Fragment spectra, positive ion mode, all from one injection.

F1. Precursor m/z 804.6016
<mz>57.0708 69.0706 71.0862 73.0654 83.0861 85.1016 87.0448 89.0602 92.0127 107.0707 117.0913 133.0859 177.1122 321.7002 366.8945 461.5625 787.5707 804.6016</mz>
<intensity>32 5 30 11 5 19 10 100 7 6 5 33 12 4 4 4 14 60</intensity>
<assignment>"C4H9+" "C5H9+" "C5H11+" "C4H9O+" "C6H11+" "C6H13+" "C4H7O2+" "C4H9O2+" "" "C4H11O3+" "C6H13O2+" "C6H13O3+" "C8H17O4+" "" "" "" "" "C40H86NO14+ precursor"</assignment>
Call: [M+NH4]+ of C40H82O14; a weak lead is CCCCCCCCCCCCCCOCCOCCOCCOCCOCCOCCOCCOCCOCCOCCOCCOCCOCCO or something close to it. Class: Organooxygen compounds. tR 2525 s.
Structure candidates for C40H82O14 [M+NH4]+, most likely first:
CCCCCCCCCCCCCCOCCOCCOCCOCCOCCOCCOCCOCCOCCOCCOCCOCCOCCO, p=51%
something else, p=49%

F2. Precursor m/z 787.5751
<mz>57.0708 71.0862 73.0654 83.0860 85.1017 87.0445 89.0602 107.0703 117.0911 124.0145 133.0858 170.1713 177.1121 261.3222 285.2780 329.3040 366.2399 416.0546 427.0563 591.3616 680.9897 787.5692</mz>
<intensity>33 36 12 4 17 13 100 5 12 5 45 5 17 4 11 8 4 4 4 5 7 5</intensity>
<assignment>"C4H9+" "C5H11+" "C4H9O+" "C6H11+" "C6H13+" "C4H7O2+" "C4H9O2+" "C4H11O3+" "C6H13O2+" "" "C6H13O3+" "" "C8H17O4+" "" "" "" "" "" "" "C26H55O14+ (loss of C14H28)" "" ""</assignment>
Call: [M+H]+ of C40H82O14; a weak lead is CCCCCCCCCCCCCCOCCOCCOCCOCCOCCOCCOCCOCCOCCOCCOCCOCCOCCO or something close to it. tR 2525 s.
Structure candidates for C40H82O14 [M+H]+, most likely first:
CCCCCCCCCCCCCCOCCOCCOCCOCCOCCOCCOCCOCCOCCOCCOCCOCCOCCO, p=41%
something else, p=59%

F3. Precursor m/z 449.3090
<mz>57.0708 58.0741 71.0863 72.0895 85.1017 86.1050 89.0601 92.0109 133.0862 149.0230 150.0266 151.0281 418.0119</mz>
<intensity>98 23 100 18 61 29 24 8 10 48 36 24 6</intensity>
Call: Low-mass fragments fit 133.0862 C6H13O3+, 89.0601 C4H9O2+, 85.1017 C6H13+. Often a marker: 89.0601 (polyethylene glycol unit); isomers are possible. tR 2508 s.

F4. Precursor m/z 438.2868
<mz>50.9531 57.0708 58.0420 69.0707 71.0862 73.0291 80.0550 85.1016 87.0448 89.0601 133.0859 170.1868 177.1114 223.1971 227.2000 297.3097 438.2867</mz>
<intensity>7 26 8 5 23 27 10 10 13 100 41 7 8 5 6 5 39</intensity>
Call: Low-mass fragments fit 133.0859 C6H13O3+, 89.0601 C4H9O2+, 85.1016 C6H13+. Often a marker: 133.0859 (polyethylene glycol unit), 89.0601 (polyethylene glycol unit); isomers are possible. tR 2516 s.

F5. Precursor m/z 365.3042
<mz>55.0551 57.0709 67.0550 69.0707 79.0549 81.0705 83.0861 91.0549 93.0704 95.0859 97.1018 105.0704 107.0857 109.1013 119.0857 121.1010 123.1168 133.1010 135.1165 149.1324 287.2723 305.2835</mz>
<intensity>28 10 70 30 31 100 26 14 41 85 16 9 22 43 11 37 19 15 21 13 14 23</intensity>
<assignment>"C4H7+" "C4H9+" "C5H7+" "C5H9+" "C6H7+" "C6H9+" "C6H11+" "C7H7+" "C7H9+" "C7H11+" "C7H13+" "C8H9+" "C8H11+" "C8H13+" "C9H11+" "C9H13+" "C9H15+" "C10H13+" "C10H15+" "C11H17+" "" ""</assignment>
Call: Tentatively the lipid MG 20:2 (C23H42O4, [M+H-H2O]+). tR 2522 s.

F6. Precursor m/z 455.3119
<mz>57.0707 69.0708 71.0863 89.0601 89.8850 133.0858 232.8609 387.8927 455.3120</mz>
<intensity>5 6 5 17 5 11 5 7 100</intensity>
<assignment>"C4H9+" "C5H9+" "C5H11+" "" "" "" "" "" "C27H44NaO4+ precursor"</assignment>
Call: [M+Na]+ of C27H44O4; a weak lead is CCCCCCCCCCOC(=O)c1ccccc1C(=O)OCCC(C)CC(C)(C)C or something close to it. This ion alone may not settle the call. tR 2518 s.

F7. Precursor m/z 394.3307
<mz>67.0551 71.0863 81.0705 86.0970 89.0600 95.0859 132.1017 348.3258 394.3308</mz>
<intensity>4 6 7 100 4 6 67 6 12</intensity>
<assignment>"C5H7+" "C5H11+" "C6H9+" "C5H12N+" "" "C7H11+" "C6H14NO2+" "C23H42NO+ (loss of CH2O2)" "C24H44NO3+ precursor"</assignment>
Call: Tentatively the lipid FA 18:2 amide of leucine (C24H43NO3, [M+H]+). tR 2508 s.

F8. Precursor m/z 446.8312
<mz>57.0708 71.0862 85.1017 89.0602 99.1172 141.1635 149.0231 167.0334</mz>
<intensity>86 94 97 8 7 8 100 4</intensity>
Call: Low-mass fragments fit 99.1172 C7H15+, 89.0602 C4H9O2+, 85.1017 C6H13+. tR 2507 s.

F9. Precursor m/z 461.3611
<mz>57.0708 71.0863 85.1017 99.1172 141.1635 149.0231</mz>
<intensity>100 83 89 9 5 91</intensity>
<assignment>"C4H9+" "C5H11+" "C6H13+" "C7H15+" "C10H21+" "C8H5O3+"</assignment>
Call: [M+H]+ of C29H48O4; a weak lead is CC(C)CCCCCCCCOC(=O)c1ccccc1C(=O)OCCCCCCCC(C)C or something close to it. Class: Benzene and substituted derivatives. tR 2527 s.
Structure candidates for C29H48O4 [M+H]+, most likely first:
CC(C)CCCCCCCCOC(=O)c1ccccc1C(=O)OCCCCCCCC(C)C, p=16%
1-O-decyl 2-O-undecyl benzene-1,2-dicarboxylate, CCCCCCCCCCCOC(=O)c1ccccc1C(=O)OCCCCCCCCCC, p=8%
CC(C)CCCCCCCCCCOC(=O)c1ccccc1C(=O)OCCCCCC(C)C, p=5%
1-O-decyl 2-O-(9-methyldecyl) benzene-1,2-dicarboxylate, CCCCCCCCCCOC(=O)c1ccccc1C(=O)OCCCCCCCCC(C)C, p=4%
2-O-(8-methylnonyl) 1-O-undecyl benzene-1,2-dicarboxylate, CCCCCCCCCCCOC(=O)c1ccccc1C(=O)OCCCCCCCC(C)C, p=3%
something else, p=64%

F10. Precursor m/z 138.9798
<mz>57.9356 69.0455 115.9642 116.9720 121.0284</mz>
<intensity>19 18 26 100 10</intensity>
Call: Likely inorganic or metal-containing ion. tR 2502 s.

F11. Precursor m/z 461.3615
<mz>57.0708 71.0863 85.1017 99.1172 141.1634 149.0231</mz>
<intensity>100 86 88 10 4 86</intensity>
<assignment>"C4H9+" "C5H11+" "C6H13+" "C7H15+" "C10H21+" "C8H5O3+"</assignment>
Call: [M+H]+ of C29H48O4; a weak lead is CC(C)CCCCCCCCOC(=O)c1ccccc1C(=O)OCCCCCCCC(C)C or something close to it. Class: Benzene and substituted derivatives. tR 2504 s.
Structure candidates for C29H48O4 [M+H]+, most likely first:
CC(C)CCCCCCCCOC(=O)c1ccccc1C(=O)OCCCCCCCC(C)C, p=16%
1-O-decyl 2-O-undecyl benzene-1,2-dicarboxylate, CCCCCCCCCCCOC(=O)c1ccccc1C(=O)OCCCCCCCCCC, p=8%
CC(C)CCCCCCCCCCOC(=O)c1ccccc1C(=O)OCCCCCC(C)C, p=5%
1-O-decyl 2-O-(9-methyldecyl) benzene-1,2-dicarboxylate, CCCCCCCCCCOC(=O)c1ccccc1C(=O)OCCCCCCCCC(C)C, p=4%
2-O-(8-methylnonyl) 1-O-undecyl benzene-1,2-dicarboxylate, CCCCCCCCCCCOC(=O)c1ccccc1C(=O)OCCCCCCCC(C)C, p=3%
something else, p=64%

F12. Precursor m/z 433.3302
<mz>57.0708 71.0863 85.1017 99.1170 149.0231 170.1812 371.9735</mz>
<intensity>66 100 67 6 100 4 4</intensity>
<assignment>"C4H9+" "C5H11+" "C6H13+" "C7H15+" "C8H5O3+" "" ""</assignment>
Call: C27H45O4+; most likely C27H44O4 as [M+H]+. No structure assigned. Class: Benzene and substituted derivatives. tR 2501 s.
Structure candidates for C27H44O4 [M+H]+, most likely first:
CC(C)CCCCCCCOC(=O)c1ccccc1C(=O)OCCCCCCC(C)C, p=14%
2-O-decyl 1-O-nonyl benzene-1,2-dicarboxylate, CCCCCCCCCCOC(=O)c1ccccc1C(=O)OCCCCCCCCC, p=9%
something else, p=77%

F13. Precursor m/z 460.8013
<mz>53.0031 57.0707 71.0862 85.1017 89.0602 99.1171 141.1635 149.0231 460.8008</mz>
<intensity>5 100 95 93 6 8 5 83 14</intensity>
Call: Low-mass fragments fit 99.1171 C7H15+, 89.0602 C4H9O2+, 85.1017 C6H13+. tR 2510 s.

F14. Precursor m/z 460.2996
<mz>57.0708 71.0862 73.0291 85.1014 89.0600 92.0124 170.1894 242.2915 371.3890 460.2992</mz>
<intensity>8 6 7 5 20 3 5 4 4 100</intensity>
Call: Low-mass fragments fit 89.0600 C4H9O2+, 85.1014 C6H13+. Often a marker: 89.0600 (polyethylene glycol unit); isomers are possible. tR 2509 s.

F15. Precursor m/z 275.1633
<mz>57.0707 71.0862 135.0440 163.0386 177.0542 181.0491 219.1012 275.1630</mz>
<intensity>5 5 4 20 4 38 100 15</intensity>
<assignment>"C4H9+" "C5H11+" "C8H7O2+ (loss of C9H16O)" "C9H7O3+ (loss of C8H16)" "C10H9O3+ (loss of C7H14)" "" "C13H15O3+ (loss of C4H8)" "C17H23O3+ precursor"</assignment>
Call: Ion formula probably C17H23O3+. tR 2524 s.
Structure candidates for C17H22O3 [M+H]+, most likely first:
Nervogenic acid, CC(C)=CCc1cc(C(=O)O)cc(CC=C(C)C)c1O, p=13%
something else, p=87%

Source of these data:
Instrument: Q Exactive
This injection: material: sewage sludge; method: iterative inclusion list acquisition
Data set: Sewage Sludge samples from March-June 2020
